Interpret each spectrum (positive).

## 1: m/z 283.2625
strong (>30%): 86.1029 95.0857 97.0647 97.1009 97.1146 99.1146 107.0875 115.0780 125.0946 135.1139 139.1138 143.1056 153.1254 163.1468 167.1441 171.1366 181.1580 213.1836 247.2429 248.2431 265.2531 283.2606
Ion formula C18H35O2+; adduct and structure open. Much of the strong signal is not assigned to this ion. It comes off at 6.7 min.

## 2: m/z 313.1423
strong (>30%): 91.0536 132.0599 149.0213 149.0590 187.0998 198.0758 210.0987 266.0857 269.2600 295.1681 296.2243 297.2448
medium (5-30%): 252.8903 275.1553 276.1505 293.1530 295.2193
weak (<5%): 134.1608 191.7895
Tentatively Benzyl butyl phthalate, CCCCOC(=O)c1ccccc1C(=O)OCc1ccccc1 or a related isomer (C19H20O4, [M+H]+). Much of the strong signal is not assigned to this ion. It comes off at 6.5 min.

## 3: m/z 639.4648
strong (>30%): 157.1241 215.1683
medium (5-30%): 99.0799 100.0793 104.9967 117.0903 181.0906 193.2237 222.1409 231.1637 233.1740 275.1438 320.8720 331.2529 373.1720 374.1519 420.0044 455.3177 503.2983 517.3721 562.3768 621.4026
Tentative composition C33H67O11+. This scan alone may not settle the call. Much of the strong signal is not assigned to this ion. It comes off at 6.5 min.

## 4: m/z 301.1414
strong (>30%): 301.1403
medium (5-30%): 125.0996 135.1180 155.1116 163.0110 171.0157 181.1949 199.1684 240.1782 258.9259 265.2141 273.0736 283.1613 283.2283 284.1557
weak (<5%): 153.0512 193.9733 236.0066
Tentative composition C16H22NaO4+. This scan alone may not settle the call. Much of the strong signal is not assigned to this ion. It comes off at 6.5 min.

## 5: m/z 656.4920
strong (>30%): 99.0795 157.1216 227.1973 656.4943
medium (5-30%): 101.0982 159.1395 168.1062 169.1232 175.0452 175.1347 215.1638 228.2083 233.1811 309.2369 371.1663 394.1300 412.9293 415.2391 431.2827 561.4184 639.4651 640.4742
Tentative composition C33H70NO11+. This ion alone may not settle the call. It comes off at 6.5 min.

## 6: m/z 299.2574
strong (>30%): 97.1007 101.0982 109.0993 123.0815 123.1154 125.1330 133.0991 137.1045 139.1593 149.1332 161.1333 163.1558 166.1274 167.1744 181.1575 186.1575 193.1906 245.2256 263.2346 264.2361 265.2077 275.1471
Ion formula C18H35O3+; adduct and structure open. Much of the strong signal is not assigned to this ion. It comes off at 6.4 min.

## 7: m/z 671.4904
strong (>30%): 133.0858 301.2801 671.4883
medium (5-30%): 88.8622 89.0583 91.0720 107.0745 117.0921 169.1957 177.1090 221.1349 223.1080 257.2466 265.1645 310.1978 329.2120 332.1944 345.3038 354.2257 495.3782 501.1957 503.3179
Tentative composition C34H71O12+. This scan alone may not settle the call. It comes off at 6.8 min.

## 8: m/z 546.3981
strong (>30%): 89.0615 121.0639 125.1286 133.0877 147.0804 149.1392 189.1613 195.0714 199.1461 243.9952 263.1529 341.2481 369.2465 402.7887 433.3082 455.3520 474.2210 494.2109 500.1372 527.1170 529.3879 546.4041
Tentative composition C29H56NO8+. This scan alone may not settle the call. Much of the strong signal is not assigned to this ion. It comes off at 6.7 min.

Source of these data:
Species: Homo sapiens
Mass spectrometer: maXis
Time: week 9
Clinical group: healthy
Material: skin swab, Armpit
Method: C18 positive ESI, maXis Q-TOF
Treatment: personal products resumed
Data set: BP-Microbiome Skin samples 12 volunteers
